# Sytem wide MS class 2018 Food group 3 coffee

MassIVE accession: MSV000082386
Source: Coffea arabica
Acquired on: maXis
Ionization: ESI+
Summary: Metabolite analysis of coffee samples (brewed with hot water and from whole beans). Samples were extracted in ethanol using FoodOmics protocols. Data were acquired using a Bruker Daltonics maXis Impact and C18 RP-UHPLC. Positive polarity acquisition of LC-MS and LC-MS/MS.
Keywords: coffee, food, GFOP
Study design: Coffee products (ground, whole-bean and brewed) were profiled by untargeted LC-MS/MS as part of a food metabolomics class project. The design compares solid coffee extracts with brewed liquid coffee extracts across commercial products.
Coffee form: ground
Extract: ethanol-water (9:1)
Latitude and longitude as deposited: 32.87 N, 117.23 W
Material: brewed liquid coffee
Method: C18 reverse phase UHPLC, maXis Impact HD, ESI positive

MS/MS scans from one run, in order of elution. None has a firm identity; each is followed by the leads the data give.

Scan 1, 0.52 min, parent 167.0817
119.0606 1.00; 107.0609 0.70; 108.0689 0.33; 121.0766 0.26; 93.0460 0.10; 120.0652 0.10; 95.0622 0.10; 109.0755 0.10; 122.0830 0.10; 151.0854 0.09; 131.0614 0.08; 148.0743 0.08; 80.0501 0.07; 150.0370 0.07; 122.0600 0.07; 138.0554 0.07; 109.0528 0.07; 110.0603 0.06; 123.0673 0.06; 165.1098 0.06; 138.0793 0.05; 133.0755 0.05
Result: Likely formula C8H10N2O2 ([M+H]+, ion C8H11N2O2+).
Structure candidates for C8H10N2O2 [M+H]+, most likely first: [(7S)-7,8-dihydro-5H-pyrano[3,4-b]pyrazin-7-yl]methanol, OCC1Cc2nccnc2CO1: 0.25 | 5,7,8,9-tetrahydrooxepino[3,4-b]pyrazin-8-ol, OC1COCc2nccnc2C1: 0.21 | other: 0.54
Fragment ions: m/z 80.0501 C5H6N+ (loss of C3H5NO2) | m/z 107.0609 C6H7N2+ (loss of C2H4O2) | m/z 108.0689 C6H8N2+• | m/z 109.0755 C6H9N2+ (loss of C2H2O2) | m/z 110.0603 C6H8NO+ (loss of C2H3NO) | m/z 119.0606 C7H7N2+ (loss of CH4O2) | m/z 121.0766 C7H9N2+ (loss of CH2O2) | m/z 122.0600 C7H8NO+ (loss of CH3NO) | m/z 131.0614 C8H7N2+ (loss of 2 H2O) | m/z 138.0554 C7H8NO2+ (loss of CH3N)

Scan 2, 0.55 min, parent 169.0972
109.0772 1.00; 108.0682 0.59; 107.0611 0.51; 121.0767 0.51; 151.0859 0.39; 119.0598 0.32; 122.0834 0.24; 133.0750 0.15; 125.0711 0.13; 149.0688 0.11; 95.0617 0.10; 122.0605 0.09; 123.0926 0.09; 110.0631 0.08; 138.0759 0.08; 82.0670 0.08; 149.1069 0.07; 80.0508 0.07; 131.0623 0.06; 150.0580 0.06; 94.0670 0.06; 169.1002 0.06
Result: Tentative composition C8H13N2O2+. The call may need more than this one scan.
Structure candidates for C8H12N2O2 [M+H]+, most likely first: 2-[3-(2-hydroxyethyl)pyrazin-2-yl]ethanol, OCCc1nccnc1CCO: 0.23 | other: 0.77
Fragment ions: m/z 107.0611 C6H7N2+ (loss of C2H6O2) | m/z 108.0682 C6H8N2+• | m/z 109.0772 C6H9N2+ (loss of C2H4O2) | m/z 119.0598 C7H7N2+ (loss of CH6O2) | m/z 121.0767 C7H9N2+ (loss of CH4O2) | m/z 122.0605 C7H8NO+ (loss of CH5NO) | m/z 122.0834 C7H10N2+• | m/z 123.0926 C7H11N2+ (loss of CH2O2) | m/z 125.0711 C6H9N2O+ (loss of C2H4O) | m/z 151.0859 C8H11N2O+ (loss of H2O)

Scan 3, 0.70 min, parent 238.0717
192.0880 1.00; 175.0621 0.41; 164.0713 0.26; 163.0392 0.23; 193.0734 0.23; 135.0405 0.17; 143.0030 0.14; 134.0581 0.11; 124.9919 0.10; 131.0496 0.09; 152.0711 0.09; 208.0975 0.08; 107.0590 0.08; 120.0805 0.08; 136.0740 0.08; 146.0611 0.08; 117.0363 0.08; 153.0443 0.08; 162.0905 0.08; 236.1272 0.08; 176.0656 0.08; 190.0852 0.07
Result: Ion formula C11H12NO5+; adduct and structure open. This scan alone may not settle the call. Much of the strong signal is not assigned to this ion.

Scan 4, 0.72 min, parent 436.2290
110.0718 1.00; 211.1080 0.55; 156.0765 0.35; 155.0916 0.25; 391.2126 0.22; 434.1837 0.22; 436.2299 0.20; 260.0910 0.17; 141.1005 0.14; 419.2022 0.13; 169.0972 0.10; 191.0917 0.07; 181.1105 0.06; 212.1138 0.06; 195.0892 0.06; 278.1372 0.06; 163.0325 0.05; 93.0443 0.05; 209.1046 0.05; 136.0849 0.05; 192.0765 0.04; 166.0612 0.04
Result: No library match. No confident formula. Mass differences fit NH3 to 419.2022. Low-mass fragments fit 169.0972 C8H13N2O2+, 110.0718 C5H8N3+. Commonly read as 110.0718 (histidine immonium), though other structures fit.

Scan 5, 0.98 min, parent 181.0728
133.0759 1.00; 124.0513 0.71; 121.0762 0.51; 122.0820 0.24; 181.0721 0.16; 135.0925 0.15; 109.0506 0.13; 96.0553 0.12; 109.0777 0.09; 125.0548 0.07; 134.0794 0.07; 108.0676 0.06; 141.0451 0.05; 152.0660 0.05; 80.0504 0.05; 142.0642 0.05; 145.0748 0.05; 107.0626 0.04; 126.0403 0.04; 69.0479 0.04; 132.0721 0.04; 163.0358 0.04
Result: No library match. No confident formula. Low-mass fragments fit 133.0759 C8H9N2+, 109.0506 C4H5N4+, 96.0553 C4H6N3+.

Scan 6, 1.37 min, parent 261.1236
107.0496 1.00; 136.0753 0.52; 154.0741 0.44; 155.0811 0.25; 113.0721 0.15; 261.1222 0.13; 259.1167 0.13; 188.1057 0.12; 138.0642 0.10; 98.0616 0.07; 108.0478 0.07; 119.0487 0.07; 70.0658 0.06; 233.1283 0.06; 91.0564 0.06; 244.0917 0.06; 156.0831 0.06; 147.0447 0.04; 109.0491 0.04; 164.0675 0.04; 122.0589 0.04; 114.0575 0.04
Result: Likely cyclo(tyrosyl-prolyl), O=C1NC(Cc2ccc(O)cc2)C(=O)N2CCCC12 or a close isomer (C14H16N2O3, [M+H]+). Class: Carboxylic acids and derivatives.
Structure candidates for C14H16N2O3 [M+H]+, most likely first: cyclo(tyrosyl-prolyl), O=C1NC(Cc2ccc(O)cc2)C(=O)N2CCCC12: 0.85 | other: 0.15
Fragment ions: m/z 70.0658 C4H8N+ | m/z 107.0496 C7H7O+ | m/z 113.0721 C5H9N2O+ | m/z 119.0487 C8H7O+ | m/z 136.0753 C8H10NO+ | m/z 147.0447 C9H7O2+ | m/z 154.0741 C7H10N2O2+• | m/z 155.0811 C7H11N2O2+ | m/z 233.1283 C13H17N2O2+ (loss of CO)

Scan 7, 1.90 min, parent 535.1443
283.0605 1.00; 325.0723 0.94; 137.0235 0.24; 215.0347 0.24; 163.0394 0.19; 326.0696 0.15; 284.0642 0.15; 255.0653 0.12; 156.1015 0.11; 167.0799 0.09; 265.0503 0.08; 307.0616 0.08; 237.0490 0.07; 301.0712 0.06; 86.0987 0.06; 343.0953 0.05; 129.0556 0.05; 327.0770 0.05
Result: Tentative composition C25H27O13+.
Fragment ions: m/z 129.0556 C6H9O3+ | m/z 137.0235 C7H5O3+ | m/z 215.0347 C12H7O4+ | m/z 255.0653 C15H11O4+ | m/z 265.0503 C16H9O4+ | m/z 283.0605 C16H11O5+ | m/z 301.0712 C16H13O6+ | m/z 307.0616 C18H11O5+

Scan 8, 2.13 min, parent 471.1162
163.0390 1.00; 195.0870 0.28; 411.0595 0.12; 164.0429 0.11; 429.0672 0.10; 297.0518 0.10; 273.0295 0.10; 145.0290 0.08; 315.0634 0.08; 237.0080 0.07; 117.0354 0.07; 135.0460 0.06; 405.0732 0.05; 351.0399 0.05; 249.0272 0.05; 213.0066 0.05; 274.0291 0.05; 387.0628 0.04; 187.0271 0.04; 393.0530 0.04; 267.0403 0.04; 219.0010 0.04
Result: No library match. Formula candidates: C22H23N4O4S2+, score 0.21.

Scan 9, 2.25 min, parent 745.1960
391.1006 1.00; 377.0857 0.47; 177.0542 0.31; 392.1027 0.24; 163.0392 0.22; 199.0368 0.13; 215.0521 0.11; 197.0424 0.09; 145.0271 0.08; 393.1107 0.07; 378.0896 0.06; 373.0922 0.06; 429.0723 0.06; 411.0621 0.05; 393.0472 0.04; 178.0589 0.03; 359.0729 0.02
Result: Likely formula C33H38O18 ([M+Na]+, ion C33H38NaO18+). Class: Organooxygen compounds.
Fragment ions: m/z 145.0271 C7H6NaO2+ | m/z 177.0542 C10H9O3+ | m/z 197.0424 C7H10NaO5+ | m/z 199.0368 C10H8NaO3+ | m/z 215.0521 C7H12NaO6+ | m/z 373.0922 C19H17O8+ | m/z 377.0857 C16H18NaO9+ | m/z 391.1006 C17H20NaO9+ | m/z 393.1107 C24H18NaO4+ | m/z 411.0621 C10H19O17+ | m/z 429.0723 C10H21O18+

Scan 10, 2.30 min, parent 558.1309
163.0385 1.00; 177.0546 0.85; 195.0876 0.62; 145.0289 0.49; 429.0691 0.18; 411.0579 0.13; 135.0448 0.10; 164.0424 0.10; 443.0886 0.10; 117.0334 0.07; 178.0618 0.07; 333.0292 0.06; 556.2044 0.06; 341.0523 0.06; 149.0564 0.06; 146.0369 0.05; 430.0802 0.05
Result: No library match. No confident formula. Low-mass fragments fit 117.0334 C8H5O+.

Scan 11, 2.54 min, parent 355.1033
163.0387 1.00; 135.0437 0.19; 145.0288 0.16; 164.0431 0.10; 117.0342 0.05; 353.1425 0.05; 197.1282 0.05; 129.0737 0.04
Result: Likely Chlorogenic Acid, O=C(C=Cc1ccc(O)c(O)c1)OC1CC(O)(C(=O)O)CC(O)C1O (C16H18O9, [M+H]+). Class: Cinnamic acids and derivatives.
Structure candidates for C16H18O9 [M+H]+, most likely first: Chlorogenic Acid, O=C(C=Cc1ccc(O)c(O)c1)OC1CC(O)(C(=O)O)CC(O)C1O: 0.87 | Cryptochlorogenic acid, O=C(C=Cc1ccc(O)c(O)c1)OC1C(O)CC(O)(C(=O)O)CC1O: 0.04 | other: 0.09
Fragment ions: m/z 117.0342 C8H5O+ | m/z 135.0437 C8H7O2+ (piece *C=Cc1ccc(O)c(O)c1) | m/z 145.0288 C9H5O2+

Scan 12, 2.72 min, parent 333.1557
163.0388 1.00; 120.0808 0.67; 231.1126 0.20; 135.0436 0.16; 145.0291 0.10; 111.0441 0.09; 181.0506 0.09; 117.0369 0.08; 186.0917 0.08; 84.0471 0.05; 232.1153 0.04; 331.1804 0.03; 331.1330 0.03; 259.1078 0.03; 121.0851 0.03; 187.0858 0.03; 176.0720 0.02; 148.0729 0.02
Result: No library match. Formula candidates: C16H21N4O4+, score 0.51. The first would be C16H20N4O4 as [M+H]+. If C16H21N4O4+: fragments: 231.1126 C13H15N2O2+, 186.0917 C12H12NO+, 145.0291 C9H5O2+, 135.0436 C8H7O2+, 120.0808 C8H10N+, 111.0441 C6H7O2+.

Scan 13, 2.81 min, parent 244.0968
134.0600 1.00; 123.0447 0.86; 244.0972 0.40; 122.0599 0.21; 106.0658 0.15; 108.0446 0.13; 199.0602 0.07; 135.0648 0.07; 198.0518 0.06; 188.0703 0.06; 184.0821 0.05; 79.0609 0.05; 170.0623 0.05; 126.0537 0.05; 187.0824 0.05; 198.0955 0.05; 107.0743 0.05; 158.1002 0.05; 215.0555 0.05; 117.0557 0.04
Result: Likely formula C14H13NO3 ([M+H]+, ion C14H14NO3+).
Fragment ions: m/z 106.0658 C7H8N+ | m/z 108.0446 C6H6NO+ | m/z 117.0557 C5H9O3+ | m/z 122.0599 C7H8NO+ | m/z 123.0447 C7H7O2+ | m/z 134.0600 C8H8NO+ | m/z 188.0703 C11H10NO2+ (loss of C3H4O) | m/z 244.0972 C14H14NO3+ (precursor)

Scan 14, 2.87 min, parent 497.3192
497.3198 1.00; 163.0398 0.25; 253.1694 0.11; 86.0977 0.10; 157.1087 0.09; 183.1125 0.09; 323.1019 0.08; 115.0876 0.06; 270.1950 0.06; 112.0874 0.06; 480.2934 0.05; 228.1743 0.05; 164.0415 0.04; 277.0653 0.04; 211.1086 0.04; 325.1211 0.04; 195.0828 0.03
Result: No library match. No confident formula. Mass differences fit NH3 to 480.2934. Low-mass fragments fit 157.1087 C6H13N4O+, 112.0874 C5H10N3+.

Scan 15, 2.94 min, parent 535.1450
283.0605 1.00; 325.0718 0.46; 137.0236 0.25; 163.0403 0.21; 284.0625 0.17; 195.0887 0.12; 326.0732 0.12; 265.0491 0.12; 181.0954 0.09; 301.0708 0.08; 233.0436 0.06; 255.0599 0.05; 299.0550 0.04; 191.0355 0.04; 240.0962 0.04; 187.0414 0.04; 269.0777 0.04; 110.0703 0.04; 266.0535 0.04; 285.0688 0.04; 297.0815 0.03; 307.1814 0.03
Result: Tentative composition C25H27O13+.
Fragment ions: m/z 137.0236 C7H5O3+ | m/z 265.0491 C16H9O4+ | m/z 283.0605 C16H11O5+ | m/z 299.0550 C16H11O6+ | m/z 301.0708 C16H13O6+ | m/z 325.0718 C18H13O6+

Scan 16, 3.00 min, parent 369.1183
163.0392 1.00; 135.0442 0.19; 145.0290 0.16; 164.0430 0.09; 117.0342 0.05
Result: Likely formula C17H20O9 ([M+H]+, ion C17H21O9+). Class: Cinnamic acids and derivatives.
Structure candidates for C17H20O9 [M+H]+, most likely first: Methyl chlorogenate, COC(=O)C1(O)CC(O)C(O)C(OC(=O)C=Cc2ccc(O)c(O)c2)C1: 0.30 | Methyl-4-O-caffeoylquinate, COC(=O)C1(O)CC(O)C(OC(=O)C=Cc2ccc(O)c(O)c2)C(O)C1: 0.11 | 3-O-caffeoyl-1-methylquinic acid, COC1(C(=O)O)CC(O)C(O)C(OC(=O)C=Cc2ccc(O)c(O)c2)C1: 0.07 | COC1(C(=O)O)CC(O)C(OC(=O)C=Cc2ccc(O)c(O)c2)C(O)C1: 0.03 | COC1(C(=O)O)CCC(OC(=O)C=Cc2ccc(O)c(O)c2)C(O)C1O: 0.03 | other: 0.46
Fragment ions: m/z 117.0342 C8H5O+ | m/z 135.0442 C8H7O2+ | m/z 145.0290 C9H5O2+

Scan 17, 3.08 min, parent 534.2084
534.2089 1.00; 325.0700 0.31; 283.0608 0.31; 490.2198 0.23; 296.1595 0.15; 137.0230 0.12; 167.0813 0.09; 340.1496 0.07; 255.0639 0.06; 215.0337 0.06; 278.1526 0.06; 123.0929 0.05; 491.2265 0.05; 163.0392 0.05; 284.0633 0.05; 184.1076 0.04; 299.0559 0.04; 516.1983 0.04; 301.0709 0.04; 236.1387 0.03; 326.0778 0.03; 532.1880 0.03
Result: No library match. No confident formula. Mass differences fit H2O to 516.1983, CO2 to 490.2198. Low-mass fragments fit 167.0813 C8H11N2O2+.

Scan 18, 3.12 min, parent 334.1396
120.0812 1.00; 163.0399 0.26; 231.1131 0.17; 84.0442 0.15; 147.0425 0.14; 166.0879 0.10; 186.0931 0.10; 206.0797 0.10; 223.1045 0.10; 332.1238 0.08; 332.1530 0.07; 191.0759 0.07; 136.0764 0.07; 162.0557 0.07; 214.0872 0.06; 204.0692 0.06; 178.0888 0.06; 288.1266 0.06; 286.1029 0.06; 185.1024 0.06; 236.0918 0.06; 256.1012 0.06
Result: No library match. Formula candidates: C16H20N3O5+, score 0.11. Low-mass fragments fit 136.0764 C8H10NO+, 120.0812 C8H10N+, 84.0442 C4H6NO+. Commonly read as 120.0812 (phenylalanine immonium), 84.0442 (glutamate or glutamine fragment), though other structures fit.

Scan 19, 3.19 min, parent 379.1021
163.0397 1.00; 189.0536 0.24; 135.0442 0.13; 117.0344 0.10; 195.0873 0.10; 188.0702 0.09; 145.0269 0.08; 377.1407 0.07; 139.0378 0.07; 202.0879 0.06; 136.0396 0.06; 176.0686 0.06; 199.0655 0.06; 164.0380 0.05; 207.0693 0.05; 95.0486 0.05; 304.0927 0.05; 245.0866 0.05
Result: Ion formula C18H19O9+; adduct and structure open. This scan alone may not settle the call.
Structure candidates for C18H20O10 [M+H-H2O]+, most likely first: CC(=O)OC1CC(O)(C(=O)O)CC(OC(=O)C=Cc2ccc(O)c(O)c2)C1O: 0.21 | CC(=O)OC1C(O)CC(O)(C(=O)O)CC1OC(=O)C=Cc1ccc(O)c(O)c1: 0.18 | other: 0.61
Fragment ions: m/z 95.0486 C6H7O+ | m/z 117.0344 C8H5O+ | m/z 135.0442 C8H7O2+

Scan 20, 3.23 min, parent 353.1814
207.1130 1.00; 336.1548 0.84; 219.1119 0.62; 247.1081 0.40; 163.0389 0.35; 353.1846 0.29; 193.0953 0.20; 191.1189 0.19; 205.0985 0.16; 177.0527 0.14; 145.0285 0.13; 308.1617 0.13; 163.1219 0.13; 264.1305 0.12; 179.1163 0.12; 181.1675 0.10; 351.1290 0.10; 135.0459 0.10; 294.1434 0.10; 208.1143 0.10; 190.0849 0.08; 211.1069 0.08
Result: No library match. No confident formula. Mass differences fit NH3 to 336.1548.

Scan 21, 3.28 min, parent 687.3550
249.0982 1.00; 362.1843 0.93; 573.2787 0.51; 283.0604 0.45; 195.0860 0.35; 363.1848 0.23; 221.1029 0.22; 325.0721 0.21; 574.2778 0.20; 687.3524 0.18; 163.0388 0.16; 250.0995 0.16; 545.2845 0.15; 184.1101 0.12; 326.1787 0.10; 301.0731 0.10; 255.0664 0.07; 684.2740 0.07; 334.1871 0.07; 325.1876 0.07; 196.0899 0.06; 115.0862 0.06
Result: Likely formula C31H46N10O8 ([M+H]+, ion C31H47N10O8+). Class: Polypeptides.
Fragment ions: m/z 115.0862 C5H11N2O+ | m/z 283.0604 C16H11O5+ | m/z 325.1876 C15H25N4O4+ | m/z 326.1787 C9H24N7O6+ | m/z 362.1843 C18H20N9+ | m/z 545.2845 C25H37N8O6+ | m/z 573.2787 C26H37N8O7+ | m/z 574.2778 C30H36N7O5+ | m/z 687.3524 C31H47N10O8+ (precursor)

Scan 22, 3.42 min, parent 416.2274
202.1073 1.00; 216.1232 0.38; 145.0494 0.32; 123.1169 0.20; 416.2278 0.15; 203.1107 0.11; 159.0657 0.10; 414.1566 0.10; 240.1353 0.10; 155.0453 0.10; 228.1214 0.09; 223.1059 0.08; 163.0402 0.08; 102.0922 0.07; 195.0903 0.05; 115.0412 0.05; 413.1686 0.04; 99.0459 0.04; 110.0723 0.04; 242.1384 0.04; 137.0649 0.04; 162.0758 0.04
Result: Likely formula C20H33NO8 ([M+H]+, ion C20H34NO8+). This scan alone may not settle the call.
Fragment ions: m/z 102.0922 C5H12NO+ | m/z 123.1169 C9H15+ | m/z 145.0494 C6H9O4+ | m/z 159.0657 C7H11O4+ | m/z 202.1073 C9H16NO4+ | m/z 216.1232 C10H18NO4+ | m/z 242.1384 C12H20NO4+ | m/z 416.2278 C20H34NO8+ (precursor)
